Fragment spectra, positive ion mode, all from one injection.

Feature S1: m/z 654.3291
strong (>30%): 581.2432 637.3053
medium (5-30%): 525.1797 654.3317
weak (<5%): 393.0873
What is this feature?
[M+NH4]+ of C33H50O8P2; best candidate, uncertain: CC(C)(C)c1ccc(OP2(=O)OCC3(CO2)COP(=O)(Oc2ccc(C(C)(C)C)cc2C(C)(C)C)OC3)c(C(C)(C)C)c1. A better scan would help confirm this. Observed at 2.9 min.
Candidates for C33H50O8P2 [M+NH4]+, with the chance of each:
  CC(C)(C)c1ccc(OP2(=O)OCC3(CO2)COP(=O)(Oc2ccc(C(C)(C)C)cc2C(C)(C)C)OC3)c(C(C)(C)C)c1, p=56%
  something else, p=44%

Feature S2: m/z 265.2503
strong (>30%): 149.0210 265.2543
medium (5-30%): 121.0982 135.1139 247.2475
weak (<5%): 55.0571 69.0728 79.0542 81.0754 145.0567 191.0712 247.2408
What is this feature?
Ion formula C18H33O+; adduct and structure open. A better scan would help confirm this. Much of the strong signal is not assigned to this ion. Observed at 2.9 min.

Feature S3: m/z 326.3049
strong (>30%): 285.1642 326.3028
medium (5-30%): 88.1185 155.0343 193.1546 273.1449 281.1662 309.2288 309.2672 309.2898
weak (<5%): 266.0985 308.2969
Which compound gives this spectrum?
Tentative composition C20H40NO2+. Observed at 2.9 min.

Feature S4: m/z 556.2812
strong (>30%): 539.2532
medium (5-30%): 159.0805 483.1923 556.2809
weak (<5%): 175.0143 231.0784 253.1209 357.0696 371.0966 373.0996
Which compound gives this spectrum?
Candidate ion formulas, none certain: C30H42N3O5S+ 0.35. Mass differences fit NH3 to 539.2532. Observed at 2.9 min.

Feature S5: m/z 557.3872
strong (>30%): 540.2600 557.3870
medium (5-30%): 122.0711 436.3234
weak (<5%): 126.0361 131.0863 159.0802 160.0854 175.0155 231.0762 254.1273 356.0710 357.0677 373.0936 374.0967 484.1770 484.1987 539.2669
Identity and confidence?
C32H53N4O2S+; most likely C32H53N4O2S as [M]+. No structure assigned. Class: Diazines. Observed at 2.9 min.
Candidates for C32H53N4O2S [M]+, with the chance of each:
  CCCCCCCCC=CCCCCCCCCCC(=O)OCCc1sc[n+](Cc2cnc(C)nc2N)c1C (in silico), p=11%
  CCCCCCCCC=CCCCCCCCCCC(=O)Nc1nc(C)ncc1C[n+]1csc(CCO)c1C (in silico), p=8%
  something else, p=81%

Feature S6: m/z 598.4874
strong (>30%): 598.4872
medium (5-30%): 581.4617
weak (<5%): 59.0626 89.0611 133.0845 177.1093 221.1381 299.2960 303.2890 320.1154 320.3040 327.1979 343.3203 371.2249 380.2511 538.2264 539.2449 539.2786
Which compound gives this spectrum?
C31H68NO9+; most likely C31H64O9 as [M+NH4]+. No structure assigned. A better scan would help confirm this. Observed at 2.9 min.
Candidates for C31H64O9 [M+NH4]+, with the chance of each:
  CCCCCCCCCCCCCCCOCCOCCOCCOCCOCCOCCOCCOCCO, p=37%
  CC(C)CCCC(C)CCCC(C)CCOCCOCCOCCOCCOCCOCCOCCOCCO, p=3%
  something else, p=60%

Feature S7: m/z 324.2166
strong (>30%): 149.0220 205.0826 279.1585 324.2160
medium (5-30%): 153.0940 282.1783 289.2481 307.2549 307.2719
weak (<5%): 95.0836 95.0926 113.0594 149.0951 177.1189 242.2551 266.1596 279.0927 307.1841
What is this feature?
Tentative composition C18H30NO4+. A better scan would help confirm this. Observed at 2.9 min.

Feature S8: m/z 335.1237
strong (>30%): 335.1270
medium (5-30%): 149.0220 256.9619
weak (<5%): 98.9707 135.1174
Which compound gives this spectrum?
Tentative composition C19H20NaO4+. Observed at 2.9 min.

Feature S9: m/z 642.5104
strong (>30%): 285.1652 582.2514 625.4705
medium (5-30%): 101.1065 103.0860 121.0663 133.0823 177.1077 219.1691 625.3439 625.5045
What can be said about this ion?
Small ions: 103.0860 C4H11N2O+, 101.1065 C5H13N2+. Observed at 2.9 min.

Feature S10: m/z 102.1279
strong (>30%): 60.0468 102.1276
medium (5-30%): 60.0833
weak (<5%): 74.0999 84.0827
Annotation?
Tentative composition C6H16N+. Observed at 3.0 min.

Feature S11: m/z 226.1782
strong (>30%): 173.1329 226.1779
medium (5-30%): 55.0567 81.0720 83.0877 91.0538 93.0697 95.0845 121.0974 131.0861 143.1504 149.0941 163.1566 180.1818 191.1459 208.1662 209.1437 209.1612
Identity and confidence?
Small ions: 93.0697 C7H9+. Observed at 3.0 min.

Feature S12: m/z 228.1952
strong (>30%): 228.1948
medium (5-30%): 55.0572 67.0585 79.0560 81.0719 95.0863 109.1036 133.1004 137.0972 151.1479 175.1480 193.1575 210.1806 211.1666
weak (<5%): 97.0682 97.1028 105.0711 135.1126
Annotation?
Ion formula C13H26NO2+; adduct and structure open. A better scan would help confirm this. Observed at 3.0 min.

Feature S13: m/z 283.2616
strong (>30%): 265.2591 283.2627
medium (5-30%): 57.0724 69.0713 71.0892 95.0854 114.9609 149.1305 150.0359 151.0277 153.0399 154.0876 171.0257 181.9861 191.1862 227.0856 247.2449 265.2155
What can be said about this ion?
Tentative composition C18H35O2+. Observed at 3.0 min.

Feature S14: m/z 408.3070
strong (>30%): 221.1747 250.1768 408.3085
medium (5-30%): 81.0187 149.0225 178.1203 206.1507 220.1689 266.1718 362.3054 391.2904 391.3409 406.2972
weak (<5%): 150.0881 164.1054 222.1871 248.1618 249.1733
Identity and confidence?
Tentative composition C24H42NO4+. A better scan would help confirm this. Observed at 3.0 min.

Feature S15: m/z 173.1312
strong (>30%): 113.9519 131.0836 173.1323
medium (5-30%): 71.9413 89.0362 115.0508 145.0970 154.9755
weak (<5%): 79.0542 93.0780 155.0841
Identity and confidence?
Tentative composition C13H17+. A better scan would help confirm this. Observed at 3.0 min.

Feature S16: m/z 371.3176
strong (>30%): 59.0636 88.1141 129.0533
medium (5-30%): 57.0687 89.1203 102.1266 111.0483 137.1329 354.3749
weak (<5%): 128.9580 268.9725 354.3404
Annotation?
Reads as siloxane background ion. A better scan would help confirm this. Observed at 3.0 min.

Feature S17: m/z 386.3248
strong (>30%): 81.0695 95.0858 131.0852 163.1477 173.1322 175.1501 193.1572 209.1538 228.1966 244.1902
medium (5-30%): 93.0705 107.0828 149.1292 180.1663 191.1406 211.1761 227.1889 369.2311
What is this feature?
Tentative composition C22H44NO4+. A better scan would help confirm this. Observed at 3.1 min.

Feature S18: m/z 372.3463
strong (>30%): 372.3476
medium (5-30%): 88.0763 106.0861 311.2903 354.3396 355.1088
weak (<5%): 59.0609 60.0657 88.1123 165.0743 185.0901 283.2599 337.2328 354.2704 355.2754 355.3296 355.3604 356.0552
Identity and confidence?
C22H46NO3+; most likely C22H45NO3 as [M+H]+. No structure assigned. Observed at 3.1 min.

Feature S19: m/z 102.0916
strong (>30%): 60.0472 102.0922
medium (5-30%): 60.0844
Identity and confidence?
Tentative composition C5H12NO+. Observed at 3.1 min.

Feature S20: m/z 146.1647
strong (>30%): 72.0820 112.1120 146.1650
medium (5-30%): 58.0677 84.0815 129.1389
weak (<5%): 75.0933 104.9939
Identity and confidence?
Ion formula C7H20N3+; adduct and structure open. A better scan would help confirm this. Observed at 3.1 min.

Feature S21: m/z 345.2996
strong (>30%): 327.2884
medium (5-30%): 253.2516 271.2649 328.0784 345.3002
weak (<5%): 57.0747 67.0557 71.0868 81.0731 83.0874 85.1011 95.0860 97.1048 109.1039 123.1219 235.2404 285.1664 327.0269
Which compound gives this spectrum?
C20H41O4+; most likely C20H40O4 as [M+H]+. No structure assigned. Class: Glycerolipids. A better scan would help confirm this. Observed at 3.1 min.

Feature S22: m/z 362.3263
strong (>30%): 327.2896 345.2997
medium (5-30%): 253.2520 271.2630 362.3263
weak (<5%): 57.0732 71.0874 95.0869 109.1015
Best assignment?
Probably MG 17:0, C20H40O4, as [M+NH4]+. Observed at 3.1 min.

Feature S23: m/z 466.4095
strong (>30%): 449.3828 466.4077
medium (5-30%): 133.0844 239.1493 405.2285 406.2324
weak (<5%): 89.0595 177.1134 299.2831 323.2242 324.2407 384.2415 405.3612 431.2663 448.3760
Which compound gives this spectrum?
C25H56NO6+; most likely C25H52O6 as [M+NH4]+. No structure assigned. Class: Organooxygen compounds. A better scan would help confirm this. Observed at 3.2 min.
Candidates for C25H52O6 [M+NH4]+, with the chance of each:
  CCCCCCCCCCCCCCCOCCOCCOCCOCCOCCO, p=48%
  something else, p=52%

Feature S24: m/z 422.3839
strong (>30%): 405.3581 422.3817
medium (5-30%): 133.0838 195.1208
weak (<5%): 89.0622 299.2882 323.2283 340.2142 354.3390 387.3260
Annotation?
Mass differences fit NH3 to 405.3581. Observed at 3.2 min.

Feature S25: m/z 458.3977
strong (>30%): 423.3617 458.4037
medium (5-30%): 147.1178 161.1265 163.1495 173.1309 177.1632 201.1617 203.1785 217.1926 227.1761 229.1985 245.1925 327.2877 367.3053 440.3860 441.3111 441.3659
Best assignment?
Candidate ion formulas, none certain: C30H52NO2+ 0.83. The first would be C30H51NO2 as [M+H]+. Assuming C30H52NO2+: assigned ions: 423.3617 C30H47O+, 203.1785 C15H23+, 177.1632 C13H21+. Mass differences fit H2O + NH3 to 423.3617. Observed at 3.2 min.

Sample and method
Sample origin: Homo sapiens
Sample: method: positive mode QTOF; time: 24 hours; treatment: BSA-oleic acid; dose: 200 uM; genotype: TM6SF2 wild type overexpression; strain: HuH-7_Lok; medium: delipidated serum DMEM; material: cells
Title: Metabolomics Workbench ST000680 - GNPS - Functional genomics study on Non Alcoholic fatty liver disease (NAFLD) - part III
